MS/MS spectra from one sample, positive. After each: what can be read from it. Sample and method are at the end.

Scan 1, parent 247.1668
247.1678, 34 (C12H19N6+ precursor); 243.1010, 44; 243.0445, 18; 225.0326, 12; 224.9291, 32;
206.9499, 11; 206.1404, 13; 201.1275, 13; 200.9673, 11; 189.1136, 12;
182.9555, 14; 175.0018, 123; 173.0060, 18; 165.1134, 31; 148.0871, 38;
145.1010, 13; 143.0702, 11; 125.0907, 120; 124.0870, 999 (C6H10N3+ loss of C6H9N3); 115.0751, 16
Interpretation: Best ion formula, uncertain: C12H19N6+. It comes off at 6.3 min.

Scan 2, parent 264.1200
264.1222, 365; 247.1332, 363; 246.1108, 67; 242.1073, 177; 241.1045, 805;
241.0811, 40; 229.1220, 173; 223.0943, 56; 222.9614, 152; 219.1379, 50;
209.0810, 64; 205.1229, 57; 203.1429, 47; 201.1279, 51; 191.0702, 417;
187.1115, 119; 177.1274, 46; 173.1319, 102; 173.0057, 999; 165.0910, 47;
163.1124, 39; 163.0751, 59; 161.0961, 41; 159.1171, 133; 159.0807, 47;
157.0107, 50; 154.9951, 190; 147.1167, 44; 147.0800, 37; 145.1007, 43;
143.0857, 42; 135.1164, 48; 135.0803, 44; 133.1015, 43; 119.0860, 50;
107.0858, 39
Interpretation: Best ion formula, uncertain: C12H19NNaO4+. This ion alone may not settle the call. Much of the strong signal is not assigned to this ion. It comes off at 6.3 min.

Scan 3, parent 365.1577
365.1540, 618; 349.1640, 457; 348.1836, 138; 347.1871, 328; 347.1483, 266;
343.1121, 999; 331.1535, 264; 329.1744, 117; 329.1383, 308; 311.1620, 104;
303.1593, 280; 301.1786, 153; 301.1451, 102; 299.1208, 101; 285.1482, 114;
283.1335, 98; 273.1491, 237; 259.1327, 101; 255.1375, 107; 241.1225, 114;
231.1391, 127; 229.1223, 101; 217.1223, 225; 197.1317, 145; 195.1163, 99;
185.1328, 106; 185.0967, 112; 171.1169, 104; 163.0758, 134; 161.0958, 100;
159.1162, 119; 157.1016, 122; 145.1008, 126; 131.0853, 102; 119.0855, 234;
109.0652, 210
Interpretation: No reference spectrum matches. No formula scored well. Neutral losses: H2O to 347.1483, 2 H2O to 329.1383. Small ions: 171.1169 C13H15+, 159.1162 C12H15+, 157.1016 C12H13+, 145.1008 C11H13+, 131.0853 C10H11+, 119.0855 C9H11+, 109.0652 C7H9O+. It comes off at 6.1 min.

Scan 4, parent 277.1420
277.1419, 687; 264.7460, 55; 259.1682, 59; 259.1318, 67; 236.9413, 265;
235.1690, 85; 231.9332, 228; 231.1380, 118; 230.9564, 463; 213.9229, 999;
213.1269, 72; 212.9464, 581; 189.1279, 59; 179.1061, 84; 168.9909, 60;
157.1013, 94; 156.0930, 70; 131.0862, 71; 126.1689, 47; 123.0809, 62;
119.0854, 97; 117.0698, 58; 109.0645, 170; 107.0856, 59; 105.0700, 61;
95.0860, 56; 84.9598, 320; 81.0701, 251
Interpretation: Composition C16H21O4+; not identified further. This scan alone may not settle the call. Much of the strong signal is not assigned to this ion. It comes off at 6.3 min.

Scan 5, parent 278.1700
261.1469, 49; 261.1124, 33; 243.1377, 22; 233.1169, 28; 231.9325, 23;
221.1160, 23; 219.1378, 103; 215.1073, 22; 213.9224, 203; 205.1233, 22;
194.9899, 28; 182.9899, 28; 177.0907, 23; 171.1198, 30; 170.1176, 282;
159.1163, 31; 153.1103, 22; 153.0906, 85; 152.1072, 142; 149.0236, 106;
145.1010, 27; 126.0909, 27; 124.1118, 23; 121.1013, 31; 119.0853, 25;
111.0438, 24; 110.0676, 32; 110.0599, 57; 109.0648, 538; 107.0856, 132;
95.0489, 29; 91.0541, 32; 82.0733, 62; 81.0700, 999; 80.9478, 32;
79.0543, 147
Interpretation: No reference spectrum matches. Formula candidates: C11H24N3O5+ (68% of fragment height). If right, neutral C11H23N3O5, [M+H]+. Under C11H24N3O5+: assigned ions: 170.1176 C9H16NO2+, 153.0906 C9H13O2+, 152.1072 C9H14NO+, 149.0236 C8H5O3+, 110.0599 C6H8NO+, 109.0648 C7H9O+, 107.0856 C8H11+, 81.0700 C6H9+, 79.0543 C6H7+. It comes off at 6.1 min.

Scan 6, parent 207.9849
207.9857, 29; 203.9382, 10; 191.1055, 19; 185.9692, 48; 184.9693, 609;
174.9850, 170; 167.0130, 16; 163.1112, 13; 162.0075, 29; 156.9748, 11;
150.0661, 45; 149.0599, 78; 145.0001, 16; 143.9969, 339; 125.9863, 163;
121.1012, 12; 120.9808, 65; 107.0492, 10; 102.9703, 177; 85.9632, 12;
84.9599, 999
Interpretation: Likely inorganic or metal-containing ion. It comes off at 6.2 min.

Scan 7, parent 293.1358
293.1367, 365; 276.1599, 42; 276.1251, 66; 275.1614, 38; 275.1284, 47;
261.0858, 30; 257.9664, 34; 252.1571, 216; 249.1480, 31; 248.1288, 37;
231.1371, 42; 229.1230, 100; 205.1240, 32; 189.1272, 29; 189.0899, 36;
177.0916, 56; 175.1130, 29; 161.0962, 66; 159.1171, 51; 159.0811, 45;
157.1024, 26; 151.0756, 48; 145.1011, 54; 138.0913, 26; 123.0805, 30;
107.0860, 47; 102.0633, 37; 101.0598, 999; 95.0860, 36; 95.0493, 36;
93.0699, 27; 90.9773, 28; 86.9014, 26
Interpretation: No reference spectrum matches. Formula candidates: C14H20F3O3+ (61% of fragment height). Small ions: 101.0598 C5H9O2+. It comes off at 6.1 min.

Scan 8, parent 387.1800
387.1812, 999 (C22H27O6+ precursor); 369.1740, 80; 364.9101, 172; 353.1580, 131; 347.1852, 88;
347.1453, 96; 346.8993, 117; 336.9131, 69; 335.1478, 62 (C18H23O6+ loss of C4H4); 318.9034, 120;
307.1539, 121 (C17H23O5+ loss of C5H4O); 289.1420, 74 (C17H21O4+ loss of C5H6O2); 261.1480, 92 (C16H21O3+ loss of C6H6O3); 200.8427, 59; 191.1077, 59 (C12H15O2+ loss of C10H12O4);
149.0962, 58 (C10H13O+); 127.0748, 47 (C7H11O2+); 123.0435, 54 (C7H7O2+); 105.0702, 59 (C8H9+); 97.0651, 59 (C6H9O+);
95.0853, 71 (C7H11+); 93.0697, 52 (C7H9+); 83.0495, 58 (C5H7O+)
Interpretation: Best ion formula, uncertain: C22H27O6+. It comes off at 6.1 min.

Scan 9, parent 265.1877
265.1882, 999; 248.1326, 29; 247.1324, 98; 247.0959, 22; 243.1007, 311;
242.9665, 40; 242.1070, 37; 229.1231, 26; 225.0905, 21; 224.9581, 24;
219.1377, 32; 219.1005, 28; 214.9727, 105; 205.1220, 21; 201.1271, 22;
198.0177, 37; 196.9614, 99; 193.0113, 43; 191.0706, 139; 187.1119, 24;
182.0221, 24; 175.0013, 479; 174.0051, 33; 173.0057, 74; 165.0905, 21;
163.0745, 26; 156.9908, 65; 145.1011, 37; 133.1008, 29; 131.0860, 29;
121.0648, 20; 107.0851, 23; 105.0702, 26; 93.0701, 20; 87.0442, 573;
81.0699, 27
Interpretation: Composition C13H26N2NaO2+; not identified further. This ion alone may not settle the call. It comes off at 6.3 min.

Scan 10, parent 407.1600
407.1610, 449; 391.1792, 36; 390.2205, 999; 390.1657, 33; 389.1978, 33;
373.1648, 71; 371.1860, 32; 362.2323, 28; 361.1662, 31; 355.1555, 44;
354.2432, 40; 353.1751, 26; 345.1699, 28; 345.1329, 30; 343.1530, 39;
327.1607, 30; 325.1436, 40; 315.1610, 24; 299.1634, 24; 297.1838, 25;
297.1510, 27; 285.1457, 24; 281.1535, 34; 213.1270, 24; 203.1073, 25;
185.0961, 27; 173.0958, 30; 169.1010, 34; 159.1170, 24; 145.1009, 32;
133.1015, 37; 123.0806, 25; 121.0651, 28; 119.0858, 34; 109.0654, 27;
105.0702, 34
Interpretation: Best ion formula, uncertain: C22H28ClO5+. This scan alone may not settle the call. Much of the strong signal is not assigned to this ion. It comes off at 6.1 min.

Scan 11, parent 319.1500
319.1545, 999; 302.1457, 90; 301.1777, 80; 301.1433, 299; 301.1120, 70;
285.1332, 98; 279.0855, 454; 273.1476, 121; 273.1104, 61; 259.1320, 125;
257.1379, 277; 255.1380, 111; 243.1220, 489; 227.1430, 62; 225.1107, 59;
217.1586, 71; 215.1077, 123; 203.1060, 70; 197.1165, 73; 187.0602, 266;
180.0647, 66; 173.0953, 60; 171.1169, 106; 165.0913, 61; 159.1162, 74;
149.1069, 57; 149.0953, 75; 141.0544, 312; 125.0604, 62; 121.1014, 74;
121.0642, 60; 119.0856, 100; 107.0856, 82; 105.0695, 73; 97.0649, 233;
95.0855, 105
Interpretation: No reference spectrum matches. No formula scored well. Small ions: 159.1162 C12H15+, 149.1069 C9H13N2+, 125.0604 C7H9O2+, 121.1014 C9H13+, 119.0856 C9H11+, 107.0856 C8H11+, 105.0695 C8H9+, 97.0649 C6H9O+, 95.0855 C7H11+. It comes off at 6.1 min.

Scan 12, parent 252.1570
252.1574, 999 (C12H23NNaO3+ precursor); 235.1329, 249; 228.9623, 31; 217.1230, 118; 210.9507, 69;
207.1386, 118; 207.1010, 23; 193.1223, 69 (C12H17O2+ loss of H6NNaO); 193.0855, 34; 189.1281, 22;
179.1065, 27 (C11H15O2+ loss of CH8NNaO); 171.1154, 24; 165.0917, 25 (C10H13O2+ loss of C2H10NNaO); 161.0967, 26 (C11H13O+ loss of CH10NNaO2); 149.0965, 21 (C10H13O+ loss of C2H10NNaO2);
147.1176, 20 (C11H15+ loss of CH8NNaO3); 143.0857, 22 (C11H11+ loss of CH12NNaO3); 139.0756, 38 (C8H11O2+ loss of C4H12NNaO); 135.1165, 21 (C10H15+ loss of C2H8NNaO3); 133.1015, 37 (C10H13+ loss of C2H10NNaO3);
131.0860, 26 (C10H11+ loss of C2H12NNaO3); 126.0674, 92; 125.0964, 99 (C8H13O+ loss of C4H10NNaO2); 123.0806, 43 (C8H11O+ loss of C4H12NNaO2); 119.0862, 29 (C9H11+ loss of C3H12NNaO3);
111.0809, 23 (C7H11O+ loss of C5H12NNaO2); 109.0648, 37 (C7H9O+ loss of C5H14NNaO2); 107.0855, 244 (C8H11+ loss of C4H12NNaO3); 105.0700, 20 (C8H9+ loss of C4H14NNaO3); 104.1070, 26 (C5H14NO+ loss of C7H9NaO2);
97.0649, 25 (C6H9O+ loss of C6H14NNaO2); 95.0857, 25 (C7H11+ loss of C5H12NNaO3); 95.0491, 26 (C6H7O+ loss of C6H16NNaO2); 93.0702, 32 (C7H9+ loss of C5H14NNaO3); 83.0494, 23 (C5H7O+ loss of C7H16NNaO2);
79.0545, 22 (C6H7+ loss of C6H16NNaO3)
Interpretation: Composition C12H23NNaO3+; not identified further. This ion alone may not settle the call. It comes off at 6.0 min.

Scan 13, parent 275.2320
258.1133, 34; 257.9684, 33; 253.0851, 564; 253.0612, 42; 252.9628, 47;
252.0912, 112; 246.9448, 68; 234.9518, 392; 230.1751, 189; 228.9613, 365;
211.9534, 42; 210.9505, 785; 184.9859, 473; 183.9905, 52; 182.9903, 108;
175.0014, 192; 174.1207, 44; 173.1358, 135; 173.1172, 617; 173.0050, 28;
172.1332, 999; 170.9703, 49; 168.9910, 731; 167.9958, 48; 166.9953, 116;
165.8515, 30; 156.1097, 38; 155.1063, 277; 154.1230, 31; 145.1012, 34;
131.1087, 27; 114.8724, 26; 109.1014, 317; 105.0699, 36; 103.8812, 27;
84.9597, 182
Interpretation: Best ion formula, uncertain: C14H31N2O3+. This ion alone may not settle the call. Much of the strong signal is not assigned to this ion. It comes off at 6.2 min.

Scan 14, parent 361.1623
361.1626, 999 (C20H25O6+ precursor); 356.0877, 48; 354.0883, 42; 344.1896, 52; 344.1548, 48;
343.1529, 186 (C20H23O5+ loss of H2O); 338.9104, 146; 325.1434, 57 (C20H21O4+ loss of 2 H2O); 321.1689, 46; 320.8998, 51;
320.1561, 51; 315.1585, 155 (C19H23O4+ loss of CH2O2); 298.1489, 45; 297.1495, 79 (C19H21O3+ loss of CH2O2 + H2O); 278.0791, 36 (C14H14O6+•);
273.1471, 48; 241.1591, 41 (C17H21O+ loss of C3H4O5); 225.1274, 50 (C16H17O+ loss of C4H8O5); 213.1651, 39; 211.1492, 41 (C16H19+ loss of C4H6O6);
211.1102, 42; 202.1229, 291; 195.1154, 42; 185.0968, 61 (C13H13O+ loss of C7H12O5); 165.0910, 55 (C10H13O2+ loss of C10H12O4);
161.0965, 50 (C11H13O+); 159.0809, 42 (C11H11O+); 149.0974, 43; 135.0808, 48 (C9H11O+); 133.1644, 36;
133.1014, 41 (C10H13+); 109.0648, 73 (C7H9O+); 107.0855, 65 (C8H11+); 98.0600, 57; 91.0541, 47 (C7H7+);
83.0492, 40 (C5H7O+)
Interpretation: Likely formula C20H24O6 ([M+H]+, ion C20H25O6+). This scan alone may not settle the call. It comes off at 6.1 min.

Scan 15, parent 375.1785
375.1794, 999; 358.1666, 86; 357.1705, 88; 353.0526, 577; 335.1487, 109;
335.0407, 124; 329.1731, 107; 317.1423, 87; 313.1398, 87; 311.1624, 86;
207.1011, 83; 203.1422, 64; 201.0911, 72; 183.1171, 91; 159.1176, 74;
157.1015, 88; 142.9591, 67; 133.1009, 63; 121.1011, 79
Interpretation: Best ion formula, uncertain: C21H27O6+. This scan alone may not settle the call. It comes off at 6.3 min.

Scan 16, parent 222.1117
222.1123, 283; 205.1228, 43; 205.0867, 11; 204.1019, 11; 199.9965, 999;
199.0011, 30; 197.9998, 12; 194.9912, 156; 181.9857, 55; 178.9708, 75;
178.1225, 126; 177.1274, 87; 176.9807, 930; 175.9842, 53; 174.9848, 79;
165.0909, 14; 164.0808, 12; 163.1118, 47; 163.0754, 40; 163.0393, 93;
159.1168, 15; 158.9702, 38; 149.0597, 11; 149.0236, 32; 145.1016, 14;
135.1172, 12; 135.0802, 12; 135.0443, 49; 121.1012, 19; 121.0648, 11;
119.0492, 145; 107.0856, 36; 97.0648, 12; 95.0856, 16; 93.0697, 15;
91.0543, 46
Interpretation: Best ion formula, uncertain: C12H16NO3+. This scan alone may not settle the call. Much of the strong signal is not assigned to this ion. It comes off at 6.2 min.

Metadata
Source given for the study: environmental samples
Mass spectrometer: Q Exactive
Preparation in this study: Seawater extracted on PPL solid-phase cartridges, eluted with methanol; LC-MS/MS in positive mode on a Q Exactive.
Sample: material: seawater dissolved organic matter; method: positive mode; extract: PPL solid-phase extraction
Title: Marine DOM Hawaii K-Bay Survey
Keywords: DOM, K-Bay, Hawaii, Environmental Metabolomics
